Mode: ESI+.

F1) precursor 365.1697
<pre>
109.0645; 502 [C7H9O+]
121.1009; 486 [C9H13+]
133.1006; 632 [C10H13+]
145.1006; 473 [C11H13+]
146.9818; 2341 [C2H5NaO4P+]
157.1012; 454 [C12H13+]
171.1157; 539
183.1155; 502
185.1320; 482 [C14H17+ loss of H14NaO7P]
247.0700; 1334 [C8H17NaO5P+ loss of C6H14O2]
259.1672; 455
265.0822; 2275
324.1583; 1864
329.1730; 549 [C13H30O7P+ loss of CHNa]
330.1757; 590
347.1835; 777
348.1865; 950
365.1688; 9999 [C14H31NaO7P+ (precursor)]
</pre>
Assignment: Tentatively bis(2-butoxyethyl) 2-hydroxyethyl phosphate, CCCCOCCOP(=O)(OCCO)OCCOCCCC or a related isomer (C14H31O7P, [M+Na]+). Class: Organic phosphoric acids and derivatives. This scan alone may not settle the call. Confidence 0.50. Eluted at 8.2 min.
Structure candidates for C14H31O7P [M+Na]+, most likely first: bis(2-butoxyethyl) 2-hydroxyethyl phosphate, CCCCOCCOP(=O)(OCCO)OCCOCCCC: 0.30 | none of these: 0.70

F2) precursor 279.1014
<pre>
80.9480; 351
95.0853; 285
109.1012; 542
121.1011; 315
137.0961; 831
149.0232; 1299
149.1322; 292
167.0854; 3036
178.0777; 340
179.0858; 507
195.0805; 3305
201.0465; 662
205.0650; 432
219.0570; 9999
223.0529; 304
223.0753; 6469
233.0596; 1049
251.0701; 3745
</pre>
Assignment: Mass differences fit C2H4 to 251.0701, C2H6O to 233.0596. Low-mass fragments fit 137.0961 C9H13O+, 109.1012 C8H13+. Eluted at 10.3 min.

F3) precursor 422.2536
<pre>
89.9567; 535
97.1014; 479 [C7H13+]
113.0600; 644 [C6H9O2+]
115.0387; 1304 [C5H7O3+]
141.0545; 1196 [C7H9O3+]
143.0338; 9999 [C6H7O4+]
146.9817; 570
157.1018; 554 [C12H13+]
185.0445; 9169 [C8H9O5+]
321.1408; 1153
332.2917; 716
</pre>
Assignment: Ion formula probably C23H36NO6+. Another ion of the same compound would help confirm this. Confidence 0.63. Eluted at 10.6 min.

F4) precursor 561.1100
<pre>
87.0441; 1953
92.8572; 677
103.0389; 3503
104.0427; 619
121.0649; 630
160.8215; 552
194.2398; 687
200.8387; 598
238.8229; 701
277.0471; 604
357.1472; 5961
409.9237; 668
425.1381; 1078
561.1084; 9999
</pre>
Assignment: Low-mass fragments fit 121.0649 C8H9O+, 103.0389 C4H7O3+, 87.0441 C4H7O2+. Eluted at 10.7 min.

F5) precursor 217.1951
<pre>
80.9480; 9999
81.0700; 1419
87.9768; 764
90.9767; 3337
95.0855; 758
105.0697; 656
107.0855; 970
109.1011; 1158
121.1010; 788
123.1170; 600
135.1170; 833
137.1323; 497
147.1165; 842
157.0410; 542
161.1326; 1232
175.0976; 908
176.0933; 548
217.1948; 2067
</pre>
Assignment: Ion formula C16H25+; adduct and structure open. This scan alone may not settle the call. Eluted at 10.9 min.

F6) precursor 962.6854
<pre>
83.0856; 394
95.0856; 246
109.1014; 257
121.1012; 313
125.1325; 1187 [C9H17+]
131.0854; 1850 [C10H11+]
133.1011; 387
135.1168; 3415 [C10H15+]
149.1328; 428 [C11H17+]
163.1481; 342
173.1325; 3217 [C13H17+]
177.1638; 3100 [C13H21+]
189.1638; 1554 [C14H21+]
203.1798; 346
255.2107; 507 [C19H27+]
259.2421; 9999 [C19H31+]
359.2210; 275
641.4194; 764 [C42H57O5+]
</pre>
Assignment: Ion formula probably C62H92NO7+. Confidence 0.51. Eluted at 11.5 min.

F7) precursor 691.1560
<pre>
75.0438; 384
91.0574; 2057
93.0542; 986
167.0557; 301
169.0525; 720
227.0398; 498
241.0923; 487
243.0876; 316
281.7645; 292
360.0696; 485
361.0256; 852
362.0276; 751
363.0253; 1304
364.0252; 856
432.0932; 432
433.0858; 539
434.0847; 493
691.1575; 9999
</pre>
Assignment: Low-mass fragments fit 93.0542 C3H9O3+, 75.0438 C3H7O2+. Eluted at 11.9 min.

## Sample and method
Source given for the study: environmental samples
Acquired on: Q Exactive
Sample: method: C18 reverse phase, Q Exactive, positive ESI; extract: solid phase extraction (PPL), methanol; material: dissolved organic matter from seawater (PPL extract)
Project: Lab ETNP 2017 and 2018
